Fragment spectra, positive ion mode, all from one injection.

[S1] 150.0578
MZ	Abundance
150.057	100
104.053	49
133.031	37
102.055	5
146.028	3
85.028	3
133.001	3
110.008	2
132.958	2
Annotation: Likely Methionine, CSCCC(N)C(=O)O (C5H11NO2S, [M+H]+). Class: Carboxylic acids and derivatives. Estimated probability 0.89. tR 25 s.
Structure candidates for C5H11NO2S [M+H]+, most likely first: Methionine, CSCCC(N)C(=O)O (0.89); not listed (0.11)
Assigned peaks: 150.057: precursor; 133.031: C5H9O2S+ (NH3 lost); 104.053: C4H10NS+ (CH2O2 lost); 102.055: C4H8NO2+ (CH4S lost); 85.028: C4H5O2+ (CH7NS lost)

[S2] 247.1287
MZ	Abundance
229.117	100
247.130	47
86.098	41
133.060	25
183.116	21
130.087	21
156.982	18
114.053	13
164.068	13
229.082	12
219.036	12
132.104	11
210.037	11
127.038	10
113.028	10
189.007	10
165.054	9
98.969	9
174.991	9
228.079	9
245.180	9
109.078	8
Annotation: Best ion formula, uncertain: C10H19N2O5+. A better scan would help confirm this. Estimated probability 0.79. tR 31 s.
Assigned peaks: 247.130: precursor; 229.117: C10H17N2O4+ (H2O lost); 165.054: C9H9O3+ (CH10N2O2 lost); 133.060: C4H9N2O3+ (C6H10O2 lost); 130.087: C6H12NO2+ (C4H7NO3 lost); 127.038: C6H7O3+ (C4H12N2O2 lost)

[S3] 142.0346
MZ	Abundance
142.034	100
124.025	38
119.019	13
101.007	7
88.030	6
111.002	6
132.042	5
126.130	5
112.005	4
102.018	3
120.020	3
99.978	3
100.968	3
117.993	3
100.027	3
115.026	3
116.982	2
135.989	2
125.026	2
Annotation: Mass differences fit H2O to 124.025. Small ions: 102.018 C3H4NO3+. No confident formula. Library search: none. tR 17 s.

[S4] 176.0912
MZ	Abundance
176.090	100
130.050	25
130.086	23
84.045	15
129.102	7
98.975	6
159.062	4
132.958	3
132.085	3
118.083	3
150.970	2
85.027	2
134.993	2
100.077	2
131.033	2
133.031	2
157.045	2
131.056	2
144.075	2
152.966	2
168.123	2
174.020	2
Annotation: Ion C7H14NO4+, likely [M+H]+ of C7H13NO4; structure open. A better scan would help confirm this. Estimated probability 0.91. tR 37 s.
Structure candidates for C7H13NO4 [M+H]+, most likely first: Poly(gamma-ethyl L-glutamate), CCOC(=O)CCC(N)C(=O)O (0.39); not listed (0.61)
Assigned peaks: 176.090: precursor; 131.033: C5H7O4+ (C2H7N lost); 130.086: C6H12NO2+ (CH2O2 lost); 130.050: C5H8NO3+ (C2H6O lost); 84.045: C4H6NO+ (C3H8O3 lost)

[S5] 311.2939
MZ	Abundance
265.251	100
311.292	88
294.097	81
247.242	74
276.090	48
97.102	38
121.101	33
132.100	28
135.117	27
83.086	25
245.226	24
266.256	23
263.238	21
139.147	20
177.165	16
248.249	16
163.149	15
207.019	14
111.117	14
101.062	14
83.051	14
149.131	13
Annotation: Ion C20H39O2+, likely [M+H]+ of C20H38O2; structure open. tR 38 s.

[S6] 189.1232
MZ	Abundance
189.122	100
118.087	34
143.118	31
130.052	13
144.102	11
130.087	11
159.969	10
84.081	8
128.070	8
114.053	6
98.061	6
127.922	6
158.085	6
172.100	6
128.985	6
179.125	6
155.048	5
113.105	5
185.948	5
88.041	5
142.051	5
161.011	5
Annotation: Ion C8H17N2O3+, likely [M+H]+ of C8H16N2O3; structure open. tR 29 s.

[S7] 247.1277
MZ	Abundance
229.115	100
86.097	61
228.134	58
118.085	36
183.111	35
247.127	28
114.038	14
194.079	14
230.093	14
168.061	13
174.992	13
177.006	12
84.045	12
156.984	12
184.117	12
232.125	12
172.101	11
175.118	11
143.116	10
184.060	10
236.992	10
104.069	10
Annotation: Ion C10H19N2O5+, likely [M+H]+ of C10H18N2O5; structure open. tR 35 s.

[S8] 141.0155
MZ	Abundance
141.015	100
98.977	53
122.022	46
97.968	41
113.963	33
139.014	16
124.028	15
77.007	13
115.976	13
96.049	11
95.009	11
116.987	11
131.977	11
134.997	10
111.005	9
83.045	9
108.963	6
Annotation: Mass differences fit CH2O to 111.005, CH2O2 to 95.009. No confident formula. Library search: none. tR 28 s.

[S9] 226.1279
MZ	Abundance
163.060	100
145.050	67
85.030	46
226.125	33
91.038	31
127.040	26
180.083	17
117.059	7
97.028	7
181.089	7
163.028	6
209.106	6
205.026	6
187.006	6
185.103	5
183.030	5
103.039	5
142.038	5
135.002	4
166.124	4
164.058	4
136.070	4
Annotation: Best ion formula, uncertain: C8H20NO6+. A better scan would help confirm this. Estimated probability 0.90. tR 26 s.
Assigned peaks: 226.125: precursor; 163.060: C6H11O5+ (C2H9NO lost); 145.050: C6H9O4+ (C2H11NO2 lost); 103.039: C4H7O3+ (C4H13NO3 lost); 97.028: C5H5O2+ (C3H15NO4 lost)

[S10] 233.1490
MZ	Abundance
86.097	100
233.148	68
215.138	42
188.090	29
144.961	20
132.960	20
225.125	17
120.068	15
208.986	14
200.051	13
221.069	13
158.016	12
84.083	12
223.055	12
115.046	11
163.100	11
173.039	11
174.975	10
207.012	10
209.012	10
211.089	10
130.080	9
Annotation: Ion C10H21N2O4+, likely [M+H]+ of C10H20N2O4; structure open. tR 40 s.

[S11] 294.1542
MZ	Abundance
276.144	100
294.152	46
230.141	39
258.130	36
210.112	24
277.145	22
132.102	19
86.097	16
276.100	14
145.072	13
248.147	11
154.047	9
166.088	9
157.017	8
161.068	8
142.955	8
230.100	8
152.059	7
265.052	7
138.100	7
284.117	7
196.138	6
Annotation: Ion C12H24NO7+, likely [M+H]+ of C12H23NO7; structure open. Estimated probability 0.84. tR 39 s.
Assigned peaks: 294.152: precursor; 276.144: C12H22NO6+ (H2O lost); 248.147: C11H22NO5+ (CH2O2 lost); 230.100: C10H16NO5+ (C2H8O2 lost); 210.112: C11H16NO3+ (CH8O4 lost); 132.102: C6H14NO2+ (C6H10O5 lost); 86.097: C5H12N+

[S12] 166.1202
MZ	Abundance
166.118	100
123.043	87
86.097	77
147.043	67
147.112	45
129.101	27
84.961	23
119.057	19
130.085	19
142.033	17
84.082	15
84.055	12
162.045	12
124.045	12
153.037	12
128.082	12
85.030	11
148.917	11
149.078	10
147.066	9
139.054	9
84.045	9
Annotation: Small ions: 86.097 C5H12N+. No confident formula. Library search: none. tR 33 s.

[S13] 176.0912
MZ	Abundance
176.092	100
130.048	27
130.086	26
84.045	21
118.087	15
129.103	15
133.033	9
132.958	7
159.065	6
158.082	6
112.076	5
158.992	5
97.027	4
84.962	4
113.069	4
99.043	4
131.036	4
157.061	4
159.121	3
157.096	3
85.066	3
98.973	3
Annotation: Ion C7H14NO4+, likely [M+H]+ of C7H13NO4; structure open. tR 33 s.

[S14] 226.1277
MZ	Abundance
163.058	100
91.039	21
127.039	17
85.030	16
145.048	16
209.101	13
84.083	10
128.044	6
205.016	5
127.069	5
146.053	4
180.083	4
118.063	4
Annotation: Best ion formula, uncertain: C8H20NO6+. A better scan would help confirm this. Much of the strong signal is not assigned to this ion. tR 27 s.

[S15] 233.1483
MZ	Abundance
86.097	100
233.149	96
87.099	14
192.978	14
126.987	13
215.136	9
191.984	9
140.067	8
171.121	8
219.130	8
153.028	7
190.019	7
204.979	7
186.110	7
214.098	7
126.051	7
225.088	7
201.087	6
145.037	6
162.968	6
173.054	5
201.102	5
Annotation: Best ion formula, uncertain: C10H21N2O4+. Class: Carboxylic acids and derivatives. Estimated probability 0.57. tR 39 s.
Assigned peaks: 233.149: precursor; 86.097: C5H12N+ (C5H9NO4 lost)

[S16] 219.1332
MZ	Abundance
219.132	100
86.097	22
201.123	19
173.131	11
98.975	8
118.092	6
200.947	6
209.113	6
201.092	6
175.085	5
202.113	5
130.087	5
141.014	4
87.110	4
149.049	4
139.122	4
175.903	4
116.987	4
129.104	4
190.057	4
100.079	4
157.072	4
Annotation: Ion C9H19N2O4+, likely [M+H]+ of C9H18N2O4; structure open. tR 30 s.

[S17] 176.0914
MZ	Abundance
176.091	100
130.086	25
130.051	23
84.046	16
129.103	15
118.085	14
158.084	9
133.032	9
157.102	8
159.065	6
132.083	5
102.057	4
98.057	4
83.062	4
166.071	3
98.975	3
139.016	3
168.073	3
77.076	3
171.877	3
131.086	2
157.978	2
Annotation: Ion C7H14NO4+, likely [M+H]+ of C7H13NO4; structure open. tR 36 s.

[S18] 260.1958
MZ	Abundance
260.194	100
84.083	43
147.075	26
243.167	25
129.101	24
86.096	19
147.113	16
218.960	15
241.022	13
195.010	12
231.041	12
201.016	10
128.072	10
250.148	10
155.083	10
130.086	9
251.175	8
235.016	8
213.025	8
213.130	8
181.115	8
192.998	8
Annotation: Small ions: 130.086 C6H12NO2+, 86.096 C5H12N+. No confident formula. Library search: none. tR 31 s.

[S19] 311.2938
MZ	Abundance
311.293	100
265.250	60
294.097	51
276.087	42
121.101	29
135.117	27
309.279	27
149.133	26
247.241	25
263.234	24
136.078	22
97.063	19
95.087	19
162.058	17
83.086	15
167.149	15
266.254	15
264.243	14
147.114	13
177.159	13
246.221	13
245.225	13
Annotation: Ion formula C20H39O2+; adduct and structure open. tR 36 s.

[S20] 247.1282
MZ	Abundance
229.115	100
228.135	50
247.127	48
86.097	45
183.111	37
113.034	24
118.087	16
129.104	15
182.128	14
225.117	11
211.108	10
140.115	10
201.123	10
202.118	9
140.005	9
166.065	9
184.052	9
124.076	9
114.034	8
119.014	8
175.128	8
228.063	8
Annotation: Best ion formula, uncertain: C10H19N2O5+. A better scan would help confirm this. tR 37 s.

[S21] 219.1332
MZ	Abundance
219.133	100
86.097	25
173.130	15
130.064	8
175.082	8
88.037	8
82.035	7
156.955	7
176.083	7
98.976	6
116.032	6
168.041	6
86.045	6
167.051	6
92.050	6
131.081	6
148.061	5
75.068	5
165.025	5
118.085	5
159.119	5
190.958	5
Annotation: Best ion formula, uncertain: C9H19N2O4+. tR 29 s.

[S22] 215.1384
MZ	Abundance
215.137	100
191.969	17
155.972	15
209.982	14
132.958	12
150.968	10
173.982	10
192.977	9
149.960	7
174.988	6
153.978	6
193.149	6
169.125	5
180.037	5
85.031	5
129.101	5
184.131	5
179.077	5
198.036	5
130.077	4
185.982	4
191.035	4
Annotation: Best ion formula, uncertain: C10H19N2O3+. A better scan would help confirm this. tR 39 s.

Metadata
Species: Mus musculus
MS platform: maXis
Preparation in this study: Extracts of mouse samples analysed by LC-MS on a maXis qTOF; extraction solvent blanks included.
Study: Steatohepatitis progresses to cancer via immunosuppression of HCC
Keywords: HCC, NAFLD, NASH
Accession: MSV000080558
